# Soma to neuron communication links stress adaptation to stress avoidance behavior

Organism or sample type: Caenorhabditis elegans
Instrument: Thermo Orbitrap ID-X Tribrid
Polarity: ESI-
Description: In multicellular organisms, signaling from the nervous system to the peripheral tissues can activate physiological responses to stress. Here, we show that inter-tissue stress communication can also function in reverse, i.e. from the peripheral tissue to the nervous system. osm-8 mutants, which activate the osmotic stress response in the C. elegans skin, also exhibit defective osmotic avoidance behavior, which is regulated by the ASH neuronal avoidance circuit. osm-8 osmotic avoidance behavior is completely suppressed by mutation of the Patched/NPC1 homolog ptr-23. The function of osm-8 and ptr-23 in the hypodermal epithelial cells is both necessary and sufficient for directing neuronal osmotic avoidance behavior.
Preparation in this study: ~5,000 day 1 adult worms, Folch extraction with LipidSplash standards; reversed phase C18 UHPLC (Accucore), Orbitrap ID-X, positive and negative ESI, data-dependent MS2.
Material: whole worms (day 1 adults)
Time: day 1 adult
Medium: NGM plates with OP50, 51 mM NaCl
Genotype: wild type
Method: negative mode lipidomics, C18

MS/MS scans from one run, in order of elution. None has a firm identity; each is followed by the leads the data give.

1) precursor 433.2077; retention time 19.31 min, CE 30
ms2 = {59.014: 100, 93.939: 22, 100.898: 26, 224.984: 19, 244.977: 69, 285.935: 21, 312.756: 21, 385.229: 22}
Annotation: Best ion formula, uncertain: C20H33O10-. This scan alone may not settle the call. Some main peaks are unassigned, so the spectrum may be mixed. The spectrum may be mixed.

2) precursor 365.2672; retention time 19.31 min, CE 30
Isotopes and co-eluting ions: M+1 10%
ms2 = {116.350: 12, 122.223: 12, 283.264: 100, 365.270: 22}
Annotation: Best ion formula, uncertain: C20H38NaO4-. Another ion of the same compound would help confirm this.
Peaks:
  365.270 = precursor
  283.264 = C18H35O2- loss of C2H3NaO2

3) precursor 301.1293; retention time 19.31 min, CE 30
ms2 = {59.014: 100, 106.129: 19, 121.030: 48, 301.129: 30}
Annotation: Best ion formula, uncertain: C14H21O7-. The spectrum may be mixed.
Peaks:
  301.129 = precursor
  121.030 = C7H5O2-
  59.014 = C2H3O2-

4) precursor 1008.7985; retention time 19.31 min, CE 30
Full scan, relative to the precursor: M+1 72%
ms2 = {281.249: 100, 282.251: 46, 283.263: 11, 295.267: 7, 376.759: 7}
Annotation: Best ion formula, uncertain: C59H111NO9P-.
Chance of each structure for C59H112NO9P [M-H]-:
  0.10 CCCCCCCCC=CCCCCCCCC(=O)NCCOP(=O)(O)OCC(COC(=O)CCCCCCCCCCCCCCCCC)OC(=O)CCCCC=CCCCCCCCCCCC
  0.06 CCCCCCCCC=CCCCCCCCC(=O)OCC(COP(=O)(O)OCCNC(=O)CCCCCCCCCCCCCCCCC)OC(=O)CCCCCCCC=CCCCCCCCC
  0.05 CCCCCCC=CCCCCCCCCCC(=O)NCCOP(=O)(O)OCC(COC(=O)CCCCCCCCCCCCCCCCC)OC(=O)CCCCC=CCCCCCCCCCCC
  0.03 CCCCCCCCC=CCCCCCCCC(=O)NCCOP(=O)(O)OCC(COC(=O)CCCCCCCCCCCCCCCCC)OC(=O)CCCCCCCC=CCCCCCCCC
  0.76 something else
Peaks:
  281.249 = C18H33O2-

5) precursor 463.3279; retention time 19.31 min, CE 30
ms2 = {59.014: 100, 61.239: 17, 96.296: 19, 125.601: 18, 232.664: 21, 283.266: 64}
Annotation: Ion formula C24H47O8-; adduct and structure open. Another ion of the same compound would help confirm this. The spectrum may be mixed.

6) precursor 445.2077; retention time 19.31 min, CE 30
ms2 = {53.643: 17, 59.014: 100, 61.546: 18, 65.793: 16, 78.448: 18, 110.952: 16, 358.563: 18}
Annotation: Best ion formula, uncertain: C21H33O10-. This scan alone may not settle the call. The spectrum may be mixed.

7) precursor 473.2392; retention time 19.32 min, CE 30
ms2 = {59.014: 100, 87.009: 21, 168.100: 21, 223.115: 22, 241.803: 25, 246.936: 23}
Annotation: No annotation. The spectrum may be mixed.

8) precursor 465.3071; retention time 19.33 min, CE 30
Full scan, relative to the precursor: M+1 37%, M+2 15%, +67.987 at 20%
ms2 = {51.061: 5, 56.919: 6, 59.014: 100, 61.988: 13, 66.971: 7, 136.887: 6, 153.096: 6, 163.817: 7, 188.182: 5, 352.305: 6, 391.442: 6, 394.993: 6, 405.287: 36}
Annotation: Precursor loses C2H4O2 to 405.287.

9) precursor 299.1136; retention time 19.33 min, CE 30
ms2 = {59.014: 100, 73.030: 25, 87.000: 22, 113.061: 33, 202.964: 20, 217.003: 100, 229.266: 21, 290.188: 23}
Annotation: Best ion formula, uncertain: C14H19O7-. This scan alone may not settle the call. The spectrum may be mixed.

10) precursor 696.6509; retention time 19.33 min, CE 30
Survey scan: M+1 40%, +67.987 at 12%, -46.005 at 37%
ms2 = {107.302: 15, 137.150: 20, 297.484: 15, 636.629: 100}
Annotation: Ion formula C43H86NO5-; adduct and structure open. Likely class: Sphingolipids. This scan alone may not settle the call.
Peaks:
  636.629 = C41H82NO3- loss of C2H4O2

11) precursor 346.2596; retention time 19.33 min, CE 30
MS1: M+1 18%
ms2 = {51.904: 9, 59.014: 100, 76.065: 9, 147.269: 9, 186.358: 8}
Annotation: Ion formula C18H36NO5-; adduct and structure open.
Peaks:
  59.014 = C2H3O2-

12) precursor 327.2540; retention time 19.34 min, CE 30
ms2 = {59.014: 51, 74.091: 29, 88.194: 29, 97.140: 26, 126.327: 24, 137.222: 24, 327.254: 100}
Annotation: Ion formula C19H35O4-; adduct and structure open. This scan alone may not settle the call. The spectrum may be mixed.

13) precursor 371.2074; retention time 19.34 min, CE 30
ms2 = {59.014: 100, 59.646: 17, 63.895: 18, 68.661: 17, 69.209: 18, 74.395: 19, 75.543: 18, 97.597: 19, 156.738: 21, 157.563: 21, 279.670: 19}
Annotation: Ion formula C19H31O7-; adduct and structure open. This scan alone may not settle the call. Some main peaks are unassigned, so the spectrum may be mixed. The spectrum may be mixed.

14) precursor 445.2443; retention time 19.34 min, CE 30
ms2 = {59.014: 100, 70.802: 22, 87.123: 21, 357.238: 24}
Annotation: Best ion formula, uncertain: C22H37O9-. This scan alone may not settle the call. The spectrum may be mixed.
Peaks:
  59.014 = C2H3O2-

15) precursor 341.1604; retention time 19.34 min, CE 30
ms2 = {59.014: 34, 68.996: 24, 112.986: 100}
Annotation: Best ion formula, uncertain: C17H25O7-. This scan alone may not settle the call. Some main peaks are unassigned, so the spectrum may be mixed. The spectrum may be mixed.

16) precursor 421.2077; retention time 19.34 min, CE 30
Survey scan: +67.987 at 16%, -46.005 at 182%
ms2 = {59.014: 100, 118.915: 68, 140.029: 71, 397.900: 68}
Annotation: Best ion formula, uncertain: C19H33O10-. This scan alone may not settle the call. Some main peaks are unassigned, so the spectrum may be mixed.

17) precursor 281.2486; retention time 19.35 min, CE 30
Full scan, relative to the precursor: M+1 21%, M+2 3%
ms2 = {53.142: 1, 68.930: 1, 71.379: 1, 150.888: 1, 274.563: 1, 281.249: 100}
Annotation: Best ion formula, uncertain: C18H33O2-. This scan alone may not settle the call.

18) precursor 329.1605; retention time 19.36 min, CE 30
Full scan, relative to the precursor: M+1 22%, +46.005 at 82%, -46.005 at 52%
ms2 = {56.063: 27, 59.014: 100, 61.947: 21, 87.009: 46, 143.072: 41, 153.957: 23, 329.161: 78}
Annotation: Ion formula C16H25O7-; adduct and structure open. This scan alone may not settle the call.
Peaks:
  329.161 = precursor
  143.072 = C7H11O3-
  87.009 = C3H3O3-
  59.014 = C2H3O2-

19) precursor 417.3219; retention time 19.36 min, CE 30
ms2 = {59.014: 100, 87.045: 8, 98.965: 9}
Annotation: Ion formula C23H45O6-; adduct and structure open. The spectrum may be mixed.
Peaks:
  87.045 = C4H7O2-
  59.014 = C2H3O2-

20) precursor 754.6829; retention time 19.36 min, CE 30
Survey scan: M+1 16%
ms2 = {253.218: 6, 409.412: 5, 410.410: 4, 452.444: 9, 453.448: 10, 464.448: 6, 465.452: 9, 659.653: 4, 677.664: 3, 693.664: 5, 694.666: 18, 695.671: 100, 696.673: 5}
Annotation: Best ion formula, uncertain: C46H90NO6-. What was isolated is the M+2 isotope of that ion.

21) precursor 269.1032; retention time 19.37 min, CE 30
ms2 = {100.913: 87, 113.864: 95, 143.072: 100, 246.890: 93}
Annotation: Ion formula C13H17O6-; adduct and structure open. This scan alone may not settle the call. The spectrum may be mixed.

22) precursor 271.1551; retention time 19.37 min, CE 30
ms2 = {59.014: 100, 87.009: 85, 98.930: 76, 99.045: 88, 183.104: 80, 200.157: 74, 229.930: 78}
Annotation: Best ion formula, uncertain: C14H23O5-. Another ion of the same compound would help confirm this. The spectrum may be mixed.

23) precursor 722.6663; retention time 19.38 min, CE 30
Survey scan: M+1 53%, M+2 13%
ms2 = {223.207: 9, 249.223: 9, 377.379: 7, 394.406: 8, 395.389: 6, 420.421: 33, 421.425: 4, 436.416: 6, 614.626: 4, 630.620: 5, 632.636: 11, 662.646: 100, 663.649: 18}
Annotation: C45H88NO5-; most likely C43H85NO3 as [M+CH3COO]-. No structure assigned. Likely class: Sphingolipids.
Peaks:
  662.646 = C43H84NO3- loss of C2H4O2
  632.636 = C42H82NO2- loss of C3H6O3
  630.620 = C42H80NO2- loss of C3H8O3
  614.626 = C42H80NO-
  436.416 = C28H54NO2-
  420.421 = C28H54NO-
  395.389 = C26H51O2-
  394.406 = C26H52NO-
  377.379 = C26H49O-
  249.223 = C17H29O-
  223.207 = C15H27O-

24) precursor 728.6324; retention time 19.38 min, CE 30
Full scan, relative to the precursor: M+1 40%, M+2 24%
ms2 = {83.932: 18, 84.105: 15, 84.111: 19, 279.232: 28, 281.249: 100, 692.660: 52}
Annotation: A weak lead: Cer 44:1;O3, C44H87NO4, [M+Cl]-. Another ion of the same compound would help confirm this.
Peaks:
  281.249 = C18H33O2-
  279.232 = C18H31O2-

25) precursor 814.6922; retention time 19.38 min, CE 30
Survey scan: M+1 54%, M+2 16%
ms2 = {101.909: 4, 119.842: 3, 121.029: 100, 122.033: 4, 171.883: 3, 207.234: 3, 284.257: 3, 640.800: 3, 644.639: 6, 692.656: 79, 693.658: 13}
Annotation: Best ion formula, uncertain: C51H92NO6-. Another ion of the same compound would help confirm this.
Peaks:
  692.656 = C44H86NO4-
  121.029 = C7H5O2-
